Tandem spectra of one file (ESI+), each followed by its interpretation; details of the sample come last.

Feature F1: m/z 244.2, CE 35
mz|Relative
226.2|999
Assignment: Ion formula C13H26NO3+; adduct and structure open. A better scan would help confirm this. Observed at 31.6 min.

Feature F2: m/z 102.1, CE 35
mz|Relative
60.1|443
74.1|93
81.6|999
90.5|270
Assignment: Ion formula probably C5H12NO+. A better scan would help confirm this. Observed at 31.7 min.

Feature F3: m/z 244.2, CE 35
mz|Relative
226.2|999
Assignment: Ion formula probably C13H26NO3+. A better scan would help confirm this. Observed at 31.7 min.

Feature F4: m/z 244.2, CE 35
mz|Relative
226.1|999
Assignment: Ion formula C13H26NO3+; adduct and structure open. A better scan would help confirm this. Observed at 31.7 min.

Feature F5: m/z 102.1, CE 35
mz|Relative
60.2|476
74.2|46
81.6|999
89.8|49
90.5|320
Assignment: Ion formula probably C5H12NO+. A better scan would help confirm this. Observed at 31.8 min.

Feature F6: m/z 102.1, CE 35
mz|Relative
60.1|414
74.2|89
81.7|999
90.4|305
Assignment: Ion formula probably C5H12NO+. A better scan would help confirm this. Observed at 31.8 min.

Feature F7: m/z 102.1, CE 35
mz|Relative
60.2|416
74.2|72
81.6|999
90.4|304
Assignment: Ion formula probably C5H12NO+. A better scan would help confirm this. Observed at 31.7 min.

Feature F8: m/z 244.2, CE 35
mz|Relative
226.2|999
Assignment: C13H26NO3+; most likely C13H25NO3 as [M+H]+. No structure assigned. A better scan would help confirm this. Confidence 0.93. Observed at 31.6 min.

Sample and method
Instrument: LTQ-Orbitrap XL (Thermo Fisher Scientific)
This injection: blank injection
Project: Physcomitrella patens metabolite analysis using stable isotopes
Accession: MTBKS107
